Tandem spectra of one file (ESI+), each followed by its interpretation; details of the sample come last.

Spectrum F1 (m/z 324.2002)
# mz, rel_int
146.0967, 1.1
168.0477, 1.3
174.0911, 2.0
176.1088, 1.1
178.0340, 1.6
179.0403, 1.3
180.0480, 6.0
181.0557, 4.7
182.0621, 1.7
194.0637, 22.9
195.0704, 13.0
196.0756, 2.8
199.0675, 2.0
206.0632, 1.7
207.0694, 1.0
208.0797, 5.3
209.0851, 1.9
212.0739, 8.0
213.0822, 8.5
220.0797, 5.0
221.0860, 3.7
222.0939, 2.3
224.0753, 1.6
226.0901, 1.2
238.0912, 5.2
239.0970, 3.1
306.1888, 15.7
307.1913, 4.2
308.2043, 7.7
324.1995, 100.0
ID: Ion formula probably C18H30NO2S+. Estimated probability 0.72. Observed at 576 s.
Assigned peaks: 146.0967: C10H12N+; 168.0477: C8H10NOS+; 174.0911: C11H12NO+; 176.1088: C11H14NO+; 178.0340: C9H8NOS+; 180.0480: C9H10NOS+; 182.0621: C9H12NOS+; 194.0637: C10H12NOS+; 208.0797: C11H14NOS+; 212.0739: C10H14NO2S+; 222.0939: C12H16NOS+; 224.0753: C11H14NO2S+; 226.0901: C11H16NO2S+ (C7H14 lost); 238.0912: C12H16NO2S+ (C6H14 lost); 306.1888: C18H28NOS+ (H2O lost); 324.1995: precursor

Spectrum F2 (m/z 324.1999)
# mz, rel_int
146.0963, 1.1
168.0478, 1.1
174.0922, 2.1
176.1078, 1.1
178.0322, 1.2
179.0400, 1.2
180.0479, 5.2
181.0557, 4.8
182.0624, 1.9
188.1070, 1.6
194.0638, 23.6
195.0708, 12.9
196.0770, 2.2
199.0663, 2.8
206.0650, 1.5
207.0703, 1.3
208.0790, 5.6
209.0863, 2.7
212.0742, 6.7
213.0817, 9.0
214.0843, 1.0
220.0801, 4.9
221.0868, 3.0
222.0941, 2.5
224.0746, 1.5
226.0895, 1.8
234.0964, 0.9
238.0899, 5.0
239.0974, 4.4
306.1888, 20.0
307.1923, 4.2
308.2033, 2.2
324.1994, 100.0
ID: Ion formula probably C18H30NO2S+. Estimated probability 0.72. Observed at 577 s.
Assigned peaks: 146.0963: C10H12N+; 168.0478: C8H10NOS+; 174.0922: C11H12NO+; 176.1078: C11H14NO+; 178.0322: C9H8NOS+; 180.0479: C9H10NOS+; 182.0624: C9H12NOS+; 188.1070: C12H14NO+; 194.0638: C10H12NOS+; 208.0790: C11H14NOS+; 212.0742: C10H14NO2S+; 222.0941: C12H16NOS+; 224.0746: C11H14NO2S+; 226.0895: C11H16NO2S+ (C7H14 lost); 238.0899: C12H16NO2S+ (C6H14 lost); 306.1888: C18H28NOS+ (H2O lost); 324.1994: precursor

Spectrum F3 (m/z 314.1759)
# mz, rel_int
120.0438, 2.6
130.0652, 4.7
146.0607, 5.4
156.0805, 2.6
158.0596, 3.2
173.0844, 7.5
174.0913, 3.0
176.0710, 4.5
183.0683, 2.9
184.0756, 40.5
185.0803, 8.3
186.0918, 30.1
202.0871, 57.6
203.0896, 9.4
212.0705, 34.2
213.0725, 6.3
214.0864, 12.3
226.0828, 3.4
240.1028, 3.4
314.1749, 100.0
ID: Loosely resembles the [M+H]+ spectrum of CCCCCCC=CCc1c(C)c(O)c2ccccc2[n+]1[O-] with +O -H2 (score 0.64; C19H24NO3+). Ranked ion formulas (unconfirmed): C19H24NO3+ (82% of fragment height). Under C19H24NO3+: main product ions: 240.1028 C15H14NO2+, 214.0864 C13H12NO2+, 212.0705 C13H10NO2+, 202.0871 C12H12NO2+, 186.0918 C12H12NO+, 184.0756 C12H10NO+, 176.0710 C10H10NO2+, 174.0913 C11H12NO+, 158.0596 C10H8NO+, 156.0805 C11H10N+, 146.0607 C9H8NO+, 130.0652 C9H8N+, 120.0438 C7H6NO+. Observed at 580 s.

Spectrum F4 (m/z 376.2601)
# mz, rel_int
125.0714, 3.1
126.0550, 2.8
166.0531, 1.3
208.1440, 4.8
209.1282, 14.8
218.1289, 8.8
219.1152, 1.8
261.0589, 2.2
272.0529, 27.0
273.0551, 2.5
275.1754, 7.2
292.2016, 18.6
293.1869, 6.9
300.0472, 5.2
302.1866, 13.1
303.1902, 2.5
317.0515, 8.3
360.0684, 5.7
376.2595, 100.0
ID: Ion formula probably C21H34N3O3+. Likely class: Benzene and substituted derivatives. Estimated probability 0.90. Observed at 582 s.
Assigned peaks: 125.0714: C6H9N2O+; 126.0550: C6H8NO2+; 208.1440: C11H18N3O+; 209.1282: C11H17N2O2+; 218.1289: C12H16N3O+; 219.1152: C12H15N2O2+; 275.1754: C16H23N2O2+; 292.2016: C16H26N3O2+ (C5H8O lost); 293.1869: C16H25N2O3+ (C5H9N lost); 302.1866: C17H24N3O2+ (C4H10O lost); 376.2595: precursor

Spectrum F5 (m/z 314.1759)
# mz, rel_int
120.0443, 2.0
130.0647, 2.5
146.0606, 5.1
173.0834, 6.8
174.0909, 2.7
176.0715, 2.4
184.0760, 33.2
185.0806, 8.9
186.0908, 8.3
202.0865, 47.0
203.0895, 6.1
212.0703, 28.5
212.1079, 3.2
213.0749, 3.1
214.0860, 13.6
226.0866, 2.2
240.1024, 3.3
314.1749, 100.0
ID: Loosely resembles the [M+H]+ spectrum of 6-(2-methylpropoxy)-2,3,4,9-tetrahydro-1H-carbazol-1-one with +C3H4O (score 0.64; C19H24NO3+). Ranked ion formulas (unconfirmed): C19H24NO3+ (85% of fragment height). Under C19H24NO3+: fragment formulas: 240.1024 C15H14NO2+, 226.0866 C14H12NO2+, 214.0860 C13H12NO2+, 212.1079 C14H14NO+, 212.0703 C13H10NO2+, 202.0865 C12H12NO2+, 186.0908 C12H12NO+, 184.0760 C12H10NO+, 176.0715 C10H10NO2+, 174.0909 C11H12NO+, 146.0606 C9H8NO+, 130.0647 C9H8N+, 120.0443 C7H6NO+. Observed at 583 s.

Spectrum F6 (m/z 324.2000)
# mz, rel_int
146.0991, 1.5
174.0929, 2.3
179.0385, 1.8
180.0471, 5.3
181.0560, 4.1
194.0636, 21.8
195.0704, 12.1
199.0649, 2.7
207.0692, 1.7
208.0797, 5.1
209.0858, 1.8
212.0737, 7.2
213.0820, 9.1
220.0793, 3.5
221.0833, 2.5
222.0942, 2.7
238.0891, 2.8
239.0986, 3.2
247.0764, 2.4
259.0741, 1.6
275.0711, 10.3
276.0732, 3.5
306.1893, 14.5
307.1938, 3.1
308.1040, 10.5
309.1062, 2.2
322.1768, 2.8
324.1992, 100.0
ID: Ion formula probably C18H30NO2S+. A better scan would help confirm this. Estimated probability 0.71. Observed at 583 s.
Assigned peaks: 146.0991: C7H16NS+; 174.0929: C11H12NO+; 180.0471: C9H10NOS+; 194.0636: C10H12NOS+; 208.0797: C11H14NOS+; 212.0737: C10H14NO2S+; 222.0942: C12H16NOS+; 238.0891: C12H16NO2S+ (C6H14 lost); 306.1893: C18H28NOS+ (H2O lost); 324.1992: precursor

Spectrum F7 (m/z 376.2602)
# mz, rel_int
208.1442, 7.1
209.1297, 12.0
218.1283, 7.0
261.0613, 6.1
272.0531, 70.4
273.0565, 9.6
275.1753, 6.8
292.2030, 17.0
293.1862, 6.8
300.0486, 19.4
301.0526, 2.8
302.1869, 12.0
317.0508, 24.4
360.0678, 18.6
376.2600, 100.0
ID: Ion formula probably C21H34N3O3+. Observed at 583 s.

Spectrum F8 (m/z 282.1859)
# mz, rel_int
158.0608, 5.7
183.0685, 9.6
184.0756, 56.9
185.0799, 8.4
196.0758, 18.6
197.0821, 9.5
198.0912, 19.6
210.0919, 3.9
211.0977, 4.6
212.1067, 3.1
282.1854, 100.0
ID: Ranked ion formulas (unconfirmed): C19H24NO+ (91% of fragment height). Top candidate: [M+H]+ of C19H23NO. Under C19H24NO+: peaks explained: 212.1067 C14H14NO+, 210.0919 C14H12NO+, 198.0912 C13H12NO+, 196.0758 C13H10NO+, 184.0756 C12H10NO+, 158.0608 C10H8NO+. Observed at 583 s.

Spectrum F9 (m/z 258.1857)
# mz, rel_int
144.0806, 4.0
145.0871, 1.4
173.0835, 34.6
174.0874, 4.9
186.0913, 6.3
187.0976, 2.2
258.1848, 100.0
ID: Likely HMHQ, CCCCCCCc1[nH]c2ccccc2c(=O)c1C (C17H23NO, [M+H]+). Likely class: Quinolines and derivatives. Estimated probability 0.83. Observed at 584 s.
Possible structures for C17H23NO [M+H]+ (probability): 0.83 HMHQ, CCCCCCCc1[nH]c2ccccc2c(=O)c1C; 0.17 not listed
Assigned peaks: 144.0806: C10H10N+; 186.0913: C12H12NO+ (piece *CCc1[nH]c2ccccc2c(=O)c1C); 258.1848: precursor

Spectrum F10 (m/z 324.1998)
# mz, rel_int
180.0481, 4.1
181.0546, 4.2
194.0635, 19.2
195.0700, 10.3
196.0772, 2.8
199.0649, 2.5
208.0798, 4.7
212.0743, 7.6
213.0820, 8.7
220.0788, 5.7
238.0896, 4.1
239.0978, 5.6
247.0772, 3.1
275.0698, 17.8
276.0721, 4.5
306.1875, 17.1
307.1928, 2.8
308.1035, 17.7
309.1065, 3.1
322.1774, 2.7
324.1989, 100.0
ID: Ion formula probably C18H30NO2S+. A better scan would help confirm this. Estimated probability 0.71. Observed at 585 s.
Assigned peaks: 180.0481: C9H10NOS+; 194.0635: C10H12NOS+; 208.0798: C11H14NOS+; 212.0743: C10H14NO2S+; 238.0896: C12H16NO2S+ (C6H14 lost); 306.1875: C18H28NOS+ (H2O lost); 324.1989: precursor

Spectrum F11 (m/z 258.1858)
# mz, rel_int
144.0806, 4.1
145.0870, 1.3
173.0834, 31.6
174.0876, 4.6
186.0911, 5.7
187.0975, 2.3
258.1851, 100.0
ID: Likely HMHQ, CCCCCCCc1[nH]c2ccccc2c(=O)c1C (C17H23NO, [M+H]+). Likely class: Quinolines and derivatives. Estimated probability 0.83. Observed at 585 s.
Possible structures for C17H23NO [M+H]+ (probability): 0.83 HMHQ, CCCCCCCc1[nH]c2ccccc2c(=O)c1C; 0.17 not listed
Assigned peaks: 144.0806: C10H10N+; 186.0911: C12H12NO+ (piece *CCc1[nH]c2ccccc2c(=O)c1C); 258.1851: precursor

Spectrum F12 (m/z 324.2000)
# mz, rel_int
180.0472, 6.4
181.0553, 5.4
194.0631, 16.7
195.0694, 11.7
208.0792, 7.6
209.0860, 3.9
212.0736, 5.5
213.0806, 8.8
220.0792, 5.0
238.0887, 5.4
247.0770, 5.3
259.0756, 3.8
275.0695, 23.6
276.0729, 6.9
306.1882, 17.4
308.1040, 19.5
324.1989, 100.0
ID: Ion formula probably C18H30NO2S+. A better scan would help confirm this. Estimated probability 0.71. Observed at 586 s.
Assigned peaks: 180.0472: C9H10NOS+; 194.0631: C10H12NOS+; 208.0792: C11H14NOS+; 212.0736: C10H14NO2S+; 238.0887: C12H16NO2S+ (C6H14 lost); 306.1882: C18H28NOS+ (H2O lost); 324.1989: precursor

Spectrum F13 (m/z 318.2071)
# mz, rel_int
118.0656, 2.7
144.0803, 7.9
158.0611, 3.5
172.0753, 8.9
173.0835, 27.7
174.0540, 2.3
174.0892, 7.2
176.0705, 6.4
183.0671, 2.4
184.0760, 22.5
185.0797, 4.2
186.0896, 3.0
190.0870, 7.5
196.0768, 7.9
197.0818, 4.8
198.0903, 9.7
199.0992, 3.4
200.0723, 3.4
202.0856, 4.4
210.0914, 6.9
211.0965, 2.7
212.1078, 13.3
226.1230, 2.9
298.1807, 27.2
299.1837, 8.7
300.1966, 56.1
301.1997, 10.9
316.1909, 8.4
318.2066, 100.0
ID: Precursor loses H2O to 300.1966. Observed at 591 s.

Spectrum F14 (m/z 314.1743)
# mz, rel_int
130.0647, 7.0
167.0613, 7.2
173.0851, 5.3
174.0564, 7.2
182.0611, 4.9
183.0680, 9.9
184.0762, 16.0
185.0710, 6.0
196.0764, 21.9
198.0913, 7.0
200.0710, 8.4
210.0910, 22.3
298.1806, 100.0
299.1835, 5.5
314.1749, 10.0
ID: Ion formula probably C19H24NO3+. A better scan would help confirm this. Observed at 592 s.

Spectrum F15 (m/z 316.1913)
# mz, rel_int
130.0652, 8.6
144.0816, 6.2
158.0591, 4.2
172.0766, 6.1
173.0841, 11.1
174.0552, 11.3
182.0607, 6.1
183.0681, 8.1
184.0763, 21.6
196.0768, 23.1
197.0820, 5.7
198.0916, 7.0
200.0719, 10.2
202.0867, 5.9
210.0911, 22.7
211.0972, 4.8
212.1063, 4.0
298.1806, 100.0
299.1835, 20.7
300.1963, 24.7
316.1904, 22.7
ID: Ion C19H26NO3+, likely [M+H]+ of C19H25NO3; structure open. Estimated probability 0.85. Observed at 593 s.
Assigned peaks: 130.0652: C9H8N+; 144.0816: C10H10N+; 158.0591: C10H8NO+; 172.0766: C11H10NO+; 174.0552: C10H8NO2+; 184.0763: C12H10NO+; 198.0916: C13H12NO+; 200.0719: C12H10NO2+; 202.0867: C12H12NO2+; 212.1063: C14H14NO+; 298.1806: C19H24NO2+ (H2O lost); 316.1904: precursor

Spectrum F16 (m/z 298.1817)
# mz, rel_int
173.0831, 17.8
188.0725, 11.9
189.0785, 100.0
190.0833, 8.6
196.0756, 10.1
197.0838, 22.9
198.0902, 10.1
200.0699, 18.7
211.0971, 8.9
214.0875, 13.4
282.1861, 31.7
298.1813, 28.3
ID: Reads as metal adduct ion. Estimated probability 0.56. Observed at 595 s.

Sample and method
Organism or sample type: Burkholderia
Acquired on: impact
Strain: Burkholderia multivorans CF-1
Medium: LB
Time: 48 h
Extract: ethyl acetate
Study: Burkholderia trimethoprim LB
Keywords: Burkholderia, Trimethoprim
Repository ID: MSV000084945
